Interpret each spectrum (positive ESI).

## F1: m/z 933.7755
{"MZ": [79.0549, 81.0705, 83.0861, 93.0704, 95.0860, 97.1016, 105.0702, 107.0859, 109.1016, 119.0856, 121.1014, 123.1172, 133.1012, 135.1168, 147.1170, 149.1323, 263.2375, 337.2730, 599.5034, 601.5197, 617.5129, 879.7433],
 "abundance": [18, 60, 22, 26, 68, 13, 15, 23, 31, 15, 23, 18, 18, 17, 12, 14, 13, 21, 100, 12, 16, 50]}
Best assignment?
Ion formula probably C57H105O9+. RT 716 s.

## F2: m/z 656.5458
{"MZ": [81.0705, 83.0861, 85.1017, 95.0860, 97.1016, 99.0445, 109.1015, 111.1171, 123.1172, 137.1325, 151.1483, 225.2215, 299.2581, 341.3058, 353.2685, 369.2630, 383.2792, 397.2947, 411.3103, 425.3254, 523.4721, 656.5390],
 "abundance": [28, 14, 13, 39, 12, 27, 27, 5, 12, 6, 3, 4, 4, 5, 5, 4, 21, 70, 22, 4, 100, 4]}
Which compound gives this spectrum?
Main product ions: 523.4721 C33H63O4+, 397.2947 C23H41O5+. Ion formula probably C38H74NO7+. RT 732 s.

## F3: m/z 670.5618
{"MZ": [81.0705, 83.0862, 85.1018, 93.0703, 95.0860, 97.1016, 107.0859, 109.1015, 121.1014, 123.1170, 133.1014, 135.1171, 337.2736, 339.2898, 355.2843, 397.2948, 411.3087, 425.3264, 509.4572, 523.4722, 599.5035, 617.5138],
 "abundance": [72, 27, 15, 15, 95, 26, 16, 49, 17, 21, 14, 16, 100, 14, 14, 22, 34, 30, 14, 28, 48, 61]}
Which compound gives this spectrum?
Ion C39H76NO7+, likely [M+NH4]+ of C39H72O7; structure open. RT 712 s.

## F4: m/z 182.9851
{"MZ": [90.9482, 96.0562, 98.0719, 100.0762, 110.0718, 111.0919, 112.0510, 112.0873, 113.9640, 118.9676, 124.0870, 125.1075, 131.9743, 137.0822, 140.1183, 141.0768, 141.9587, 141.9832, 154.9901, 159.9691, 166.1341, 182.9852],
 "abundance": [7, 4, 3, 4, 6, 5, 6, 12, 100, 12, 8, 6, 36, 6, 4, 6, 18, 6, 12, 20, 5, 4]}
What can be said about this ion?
Losses from the precursor: CO to 154.9901. No confident formula. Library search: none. RT 727 s.

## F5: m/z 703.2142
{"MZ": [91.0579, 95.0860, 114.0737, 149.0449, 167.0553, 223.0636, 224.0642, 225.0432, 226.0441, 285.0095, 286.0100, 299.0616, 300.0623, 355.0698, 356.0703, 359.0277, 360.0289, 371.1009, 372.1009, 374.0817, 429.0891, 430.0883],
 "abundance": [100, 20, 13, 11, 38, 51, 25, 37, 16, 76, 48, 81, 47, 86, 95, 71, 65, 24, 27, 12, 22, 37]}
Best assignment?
Reads as siloxane background ion. RT 712 s.

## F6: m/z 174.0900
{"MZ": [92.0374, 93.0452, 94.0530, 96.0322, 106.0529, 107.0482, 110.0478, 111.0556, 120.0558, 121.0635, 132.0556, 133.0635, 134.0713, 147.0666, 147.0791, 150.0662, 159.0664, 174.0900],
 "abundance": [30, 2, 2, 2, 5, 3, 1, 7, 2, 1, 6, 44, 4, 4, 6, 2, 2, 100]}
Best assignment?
Losses from the precursor: HCN to 147.0791. No confident formula. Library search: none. RT 734 s.

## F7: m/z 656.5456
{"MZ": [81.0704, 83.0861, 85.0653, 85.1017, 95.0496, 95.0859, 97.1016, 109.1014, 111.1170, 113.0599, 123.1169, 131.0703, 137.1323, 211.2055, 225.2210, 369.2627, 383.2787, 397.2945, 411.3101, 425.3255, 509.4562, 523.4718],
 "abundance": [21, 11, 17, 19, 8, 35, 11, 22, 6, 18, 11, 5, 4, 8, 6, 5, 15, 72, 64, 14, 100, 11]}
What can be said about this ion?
Ion formula probably C38H74NO7+. RT 699 s.

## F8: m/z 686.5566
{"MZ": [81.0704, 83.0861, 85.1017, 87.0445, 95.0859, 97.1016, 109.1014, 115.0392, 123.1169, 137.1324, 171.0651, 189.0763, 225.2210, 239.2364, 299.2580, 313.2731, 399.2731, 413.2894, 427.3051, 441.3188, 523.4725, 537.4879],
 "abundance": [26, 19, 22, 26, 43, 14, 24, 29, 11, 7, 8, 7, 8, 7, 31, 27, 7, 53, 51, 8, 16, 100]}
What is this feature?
Ion formula probably C39H76NO8+. RT 723 s.

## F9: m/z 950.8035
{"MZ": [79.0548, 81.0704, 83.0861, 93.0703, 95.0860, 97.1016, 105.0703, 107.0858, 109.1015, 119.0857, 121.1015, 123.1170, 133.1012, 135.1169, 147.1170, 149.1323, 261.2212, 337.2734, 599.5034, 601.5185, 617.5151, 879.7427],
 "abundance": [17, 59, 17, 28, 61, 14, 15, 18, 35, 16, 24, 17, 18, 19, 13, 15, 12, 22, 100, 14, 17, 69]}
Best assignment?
Ion formula probably C57H108NO9+. RT 717 s.

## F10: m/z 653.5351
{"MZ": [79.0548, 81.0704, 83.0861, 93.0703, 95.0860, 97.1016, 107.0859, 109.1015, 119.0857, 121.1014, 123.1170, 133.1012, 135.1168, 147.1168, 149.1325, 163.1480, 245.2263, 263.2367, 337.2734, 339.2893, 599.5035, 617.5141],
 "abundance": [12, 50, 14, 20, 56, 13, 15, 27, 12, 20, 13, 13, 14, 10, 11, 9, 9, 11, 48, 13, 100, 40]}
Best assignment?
Ion formula probably C39H73O7+. RT 709 s.

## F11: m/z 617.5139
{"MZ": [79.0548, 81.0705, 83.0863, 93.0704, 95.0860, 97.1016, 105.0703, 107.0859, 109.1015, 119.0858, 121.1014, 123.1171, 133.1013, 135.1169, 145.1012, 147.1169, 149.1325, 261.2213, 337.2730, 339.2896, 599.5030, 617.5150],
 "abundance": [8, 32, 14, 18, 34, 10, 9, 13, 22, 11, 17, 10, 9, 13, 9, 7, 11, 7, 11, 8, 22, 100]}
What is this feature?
Fragments: 121.1014 C9H13+, 109.1015 C8H13+, 95.0860 C7H11+, 93.0704 C7H9+, 83.0863 C6H11+, 81.0705 C6H9+. Ion formula probably C39H69O5+. RT 710 s.

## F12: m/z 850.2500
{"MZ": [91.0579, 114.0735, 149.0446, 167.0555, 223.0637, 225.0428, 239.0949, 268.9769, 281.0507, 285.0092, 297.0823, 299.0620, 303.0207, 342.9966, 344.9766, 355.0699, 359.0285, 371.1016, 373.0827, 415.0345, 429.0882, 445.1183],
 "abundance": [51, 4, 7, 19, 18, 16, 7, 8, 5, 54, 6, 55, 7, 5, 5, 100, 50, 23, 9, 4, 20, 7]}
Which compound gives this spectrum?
Reads as siloxane background ion. RT 683 s.

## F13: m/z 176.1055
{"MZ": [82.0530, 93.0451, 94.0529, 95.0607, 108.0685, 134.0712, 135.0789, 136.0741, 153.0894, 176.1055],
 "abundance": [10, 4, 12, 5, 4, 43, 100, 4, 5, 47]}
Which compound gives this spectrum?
No confident formula. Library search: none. RT 690 s.

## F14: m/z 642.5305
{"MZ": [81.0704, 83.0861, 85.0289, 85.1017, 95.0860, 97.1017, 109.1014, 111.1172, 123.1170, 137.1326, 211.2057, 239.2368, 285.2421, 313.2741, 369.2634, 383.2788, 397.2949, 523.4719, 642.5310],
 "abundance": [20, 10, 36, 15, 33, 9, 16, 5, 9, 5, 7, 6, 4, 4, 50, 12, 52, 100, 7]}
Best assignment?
Ion formula probably C37H72NO7+. RT 724 s.

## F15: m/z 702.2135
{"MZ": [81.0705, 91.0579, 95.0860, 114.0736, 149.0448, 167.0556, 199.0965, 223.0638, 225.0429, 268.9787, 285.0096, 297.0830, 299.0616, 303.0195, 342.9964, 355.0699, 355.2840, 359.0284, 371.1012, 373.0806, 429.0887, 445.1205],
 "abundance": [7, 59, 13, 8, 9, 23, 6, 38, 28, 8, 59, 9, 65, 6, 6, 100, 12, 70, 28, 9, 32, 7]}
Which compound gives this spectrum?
Reads as siloxane background ion. RT 711 s.

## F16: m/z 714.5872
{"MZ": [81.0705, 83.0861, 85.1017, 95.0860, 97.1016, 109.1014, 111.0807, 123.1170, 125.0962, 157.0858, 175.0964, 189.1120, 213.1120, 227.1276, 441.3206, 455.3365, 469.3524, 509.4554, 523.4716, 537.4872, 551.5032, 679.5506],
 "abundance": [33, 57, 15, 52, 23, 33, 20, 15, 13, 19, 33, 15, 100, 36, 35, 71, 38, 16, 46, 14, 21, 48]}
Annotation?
Ion formula probably C41H80NO8+. RT 735 s.

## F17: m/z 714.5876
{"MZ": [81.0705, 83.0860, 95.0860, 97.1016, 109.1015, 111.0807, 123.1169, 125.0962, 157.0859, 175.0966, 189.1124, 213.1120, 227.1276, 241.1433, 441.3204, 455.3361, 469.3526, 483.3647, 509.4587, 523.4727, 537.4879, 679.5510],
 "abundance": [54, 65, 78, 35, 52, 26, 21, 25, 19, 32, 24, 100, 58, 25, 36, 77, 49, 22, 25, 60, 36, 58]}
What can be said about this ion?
Ion formula probably C41H80NO8+. RT 703 s.

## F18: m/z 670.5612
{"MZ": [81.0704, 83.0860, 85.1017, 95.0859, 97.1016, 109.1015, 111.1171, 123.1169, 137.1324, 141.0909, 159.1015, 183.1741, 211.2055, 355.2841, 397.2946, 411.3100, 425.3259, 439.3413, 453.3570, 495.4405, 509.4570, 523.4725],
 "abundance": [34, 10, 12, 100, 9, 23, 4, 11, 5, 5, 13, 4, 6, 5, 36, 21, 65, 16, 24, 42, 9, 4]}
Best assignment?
Ion formula probably C39H76NO7+. RT 688 s.

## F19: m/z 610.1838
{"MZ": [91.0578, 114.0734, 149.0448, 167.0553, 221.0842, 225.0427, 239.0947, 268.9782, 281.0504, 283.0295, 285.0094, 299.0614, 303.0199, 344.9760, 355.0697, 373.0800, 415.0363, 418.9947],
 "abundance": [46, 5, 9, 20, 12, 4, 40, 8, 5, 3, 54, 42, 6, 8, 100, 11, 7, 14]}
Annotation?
Reads as siloxane background ion. RT 700 s.

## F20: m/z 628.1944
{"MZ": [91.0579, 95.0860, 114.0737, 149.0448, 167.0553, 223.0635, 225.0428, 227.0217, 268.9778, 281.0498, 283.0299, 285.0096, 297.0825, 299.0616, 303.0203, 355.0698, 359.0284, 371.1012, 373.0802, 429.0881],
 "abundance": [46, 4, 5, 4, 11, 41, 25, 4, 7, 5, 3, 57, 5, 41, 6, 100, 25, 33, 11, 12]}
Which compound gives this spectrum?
Reads as siloxane background ion. RT 686 s.

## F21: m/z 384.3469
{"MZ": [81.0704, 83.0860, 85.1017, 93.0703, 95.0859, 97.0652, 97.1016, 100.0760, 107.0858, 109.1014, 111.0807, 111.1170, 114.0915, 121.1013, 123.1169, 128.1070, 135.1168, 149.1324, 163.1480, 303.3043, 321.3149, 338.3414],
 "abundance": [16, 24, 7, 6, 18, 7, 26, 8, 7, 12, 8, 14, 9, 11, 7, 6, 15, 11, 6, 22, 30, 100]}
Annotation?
Losses from the precursor: CH2O2 to 338.3414. The ion is C23H46NO3+. RT 686 s.

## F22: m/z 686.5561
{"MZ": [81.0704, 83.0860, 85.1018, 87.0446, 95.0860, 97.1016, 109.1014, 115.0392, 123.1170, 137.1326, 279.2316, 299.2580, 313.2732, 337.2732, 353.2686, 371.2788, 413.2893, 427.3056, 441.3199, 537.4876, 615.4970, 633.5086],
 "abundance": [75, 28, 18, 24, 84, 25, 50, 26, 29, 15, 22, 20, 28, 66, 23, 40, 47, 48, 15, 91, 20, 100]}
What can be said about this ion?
Ion formula probably C39H76NO8+. RT 689 s.

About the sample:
MS platform: Q Exactive
Sample: method: Q Exactive, positive mode, top5 DDA; run type: standard; material: standard 7-carboxy-L-NGG
Dataset: Pseudonitzschia Cell Extracts 191228
MassIVE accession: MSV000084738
